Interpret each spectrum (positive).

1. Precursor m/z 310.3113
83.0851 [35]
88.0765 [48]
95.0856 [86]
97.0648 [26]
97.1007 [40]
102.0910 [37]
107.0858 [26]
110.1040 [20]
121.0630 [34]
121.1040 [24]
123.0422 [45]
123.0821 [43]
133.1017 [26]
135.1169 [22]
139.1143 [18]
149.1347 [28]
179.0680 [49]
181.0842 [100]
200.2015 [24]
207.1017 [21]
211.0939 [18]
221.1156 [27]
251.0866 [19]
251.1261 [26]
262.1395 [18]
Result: Composition C20H40NO+; not identified further. This scan alone may not settle the call. Some main peaks are unassigned, so the spectrum may be mixed. tR 543 s.

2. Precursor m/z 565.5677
121.0626 [6]
123.0420 [11]
125.0211 [4]
137.0571 [10]
137.1322 [5] (C10H17+)
163.0795 [5]
179.1080 [4] (C11H15O2+)
181.0826 [8]
191.0665 [6]
193.0818 [9]
197.0775 [8]
207.1008 [4]
209.0792 [8]
221.1188 [4]
223.0904 [6]
235.0919 [4]
237.1107 [7]
239.0883 [5]
251.1252 [5]
265.1034 [4]
277.1396 [5]
281.2936 [14] (C18H37N2+)
282.2791 [100] (C18H36NO+)
283.2823 [18]
293.1389 [7]
295.1541 [5]
299.3039 [22] (C18H39N2O+)
300.3117 [7]
309.3279 [26] (C20H41N2+)
310.3104 [98] (C20H40NO+)
311.1556 [4]
311.3132 [25]
312.3246 [8] (C20H42NO+)
327.3358 [19] (C20H43N2O+)
563.3616 [5]
565.5660 [7] (precursor)
Result: Ion formula probably C36H73N2O2+. tR 547 s.
Chance of each structure for C36H72N2O2 [M+H]+: 0.22 N-[2-(hexadecanoylamino)ethyl]octadecanamide, CCCCCCCCCCCCCCCCCC(=O)NCCNC(=O)CCCCCCCCCCCCCCC | 0.10 N-[4-(hexadecanoylamino)butyl]hexadecanamide, CCCCCCCCCCCCCCCC(=O)NCCCCNC(=O)CCCCCCCCCCCCCCC | 0.68 other

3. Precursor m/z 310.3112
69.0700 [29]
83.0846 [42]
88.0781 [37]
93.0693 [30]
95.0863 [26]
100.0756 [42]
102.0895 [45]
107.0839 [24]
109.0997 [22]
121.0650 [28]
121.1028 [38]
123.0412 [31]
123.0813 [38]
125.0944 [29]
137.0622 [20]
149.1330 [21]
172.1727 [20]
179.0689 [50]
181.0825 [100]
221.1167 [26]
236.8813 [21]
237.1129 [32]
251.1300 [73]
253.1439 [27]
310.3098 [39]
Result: Ion formula probably C20H40NO+. This scan alone may not settle the call. Some main peaks are unassigned, so the spectrum may be mixed. tR 553 s.

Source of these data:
Species: Ceratotherium simum simum
Acquired on: maXis
Preparation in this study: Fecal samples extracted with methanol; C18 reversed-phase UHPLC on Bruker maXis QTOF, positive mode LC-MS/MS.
Extract: methanol
Material: feces
Method: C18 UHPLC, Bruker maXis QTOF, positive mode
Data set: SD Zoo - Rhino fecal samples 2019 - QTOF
Keywords: rhino, transition, fecal metabolome
MassIVE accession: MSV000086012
